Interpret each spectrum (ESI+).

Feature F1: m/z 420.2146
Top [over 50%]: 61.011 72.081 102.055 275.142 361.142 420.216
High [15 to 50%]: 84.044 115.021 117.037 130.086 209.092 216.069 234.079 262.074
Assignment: Best ion formula, uncertain: C18H34N3O6S+. It comes off at 3.1 min.
Peak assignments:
  420.216 precursor
  361.142 C15H25N2O6S+
  275.142 C12H23N2O3S+
  262.074 C10H16NO5S+
  234.079 C9H16NO4S+
  216.069 C9H14NO3S+
  209.092 C10H13N2O3+
  130.086 C6H12NO2+
  117.037 C5H9OS+
  115.021 C5H7OS+
  102.055 C4H8NO2+
  84.044 C4H6NO+
  72.081 C4H10N+
  61.011 C2H5S+

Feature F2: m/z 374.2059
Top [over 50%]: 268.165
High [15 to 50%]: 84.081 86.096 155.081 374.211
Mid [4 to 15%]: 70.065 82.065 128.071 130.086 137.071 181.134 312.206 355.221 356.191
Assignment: Best ion formula, uncertain: C20H28N3O4+. This ion alone may not settle the call. It comes off at 3.3 min.
Peak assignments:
  374.211 precursor
  312.206 C19H26N3O+
  268.165 C13H22N3O3+
  181.134 C10H17N2O+
  155.081 C7H11N2O2+
  137.071 C7H9N2O+
  130.086 C6H12NO2+
  128.071 C6H10NO2+
  86.096 C5H12N+
  84.081 C5H10N+
  82.065 C5H8N+
  70.065 C4H8N+

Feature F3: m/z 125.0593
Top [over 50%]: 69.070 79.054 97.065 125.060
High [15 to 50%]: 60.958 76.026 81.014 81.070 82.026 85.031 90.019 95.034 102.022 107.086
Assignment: Best ion formula, uncertain: C7H9O2+. May be an in-source fragment. It comes off at 3.1 min.

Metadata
Source: Gorilla gorilla
Acquired on: Q Exactive
Sample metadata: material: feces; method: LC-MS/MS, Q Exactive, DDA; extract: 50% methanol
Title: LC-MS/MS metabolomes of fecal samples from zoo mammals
